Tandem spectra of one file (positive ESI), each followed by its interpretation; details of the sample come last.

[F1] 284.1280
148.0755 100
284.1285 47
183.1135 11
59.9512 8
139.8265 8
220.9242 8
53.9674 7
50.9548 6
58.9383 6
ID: Tentative composition C17H18NO3+. tR 61 s.
Peaks: 148.0755 = C9H10NO+; 284.1285 = precursor

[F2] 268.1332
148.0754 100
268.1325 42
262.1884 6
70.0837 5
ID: Ion C17H18NO2+, likely [M+H]+ of C17H17NO2; structure open. tR 90 s.
Peaks: 148.0754 = C9H10NO+; 268.1325 = precursor

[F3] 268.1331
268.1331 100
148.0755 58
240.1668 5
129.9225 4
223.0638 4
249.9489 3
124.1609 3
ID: Tentative composition C17H18NO2+. tR 139 s.
Peaks: 148.0755 = C9H10NO+; 268.1331 = precursor

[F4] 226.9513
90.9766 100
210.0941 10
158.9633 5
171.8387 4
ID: Likely inorganic or metal-containing ion. tR 319 s.

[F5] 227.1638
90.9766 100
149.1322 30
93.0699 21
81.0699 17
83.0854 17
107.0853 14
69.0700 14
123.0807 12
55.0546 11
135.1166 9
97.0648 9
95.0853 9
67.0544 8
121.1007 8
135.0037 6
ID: Composition C13H23O3+; not identified further. Class: Fatty Acyls. tR 324 s.
Peaks: 55.0546 = C4H7+; 67.0544 = C5H7+; 69.0700 = C5H9+; 81.0699 = C6H9+; 83.0854 = C6H11+; 93.0699 = C7H9+; 95.0853 = C7H11+; 97.0648 = C6H9O+; 107.0853 = C8H11+; 121.1007 = C9H13+; 123.0807 = C8H11O+; 135.1166 = C10H15+ (loss of C3H8O3); 149.1322 = C11H17+ (loss of C2H6O3)

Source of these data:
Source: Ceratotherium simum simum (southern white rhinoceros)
Mass spectrometer: Q Exactive
Health: healthy
Setting: zoo
Latitude and longitude as deposited: 32.88 N, 117.23 W
Method: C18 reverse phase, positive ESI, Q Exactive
Sex: female
Material: feces
Extract: methanol-water (1:1)
Dataset: SD Zoo - Rhino fecal samples 2019
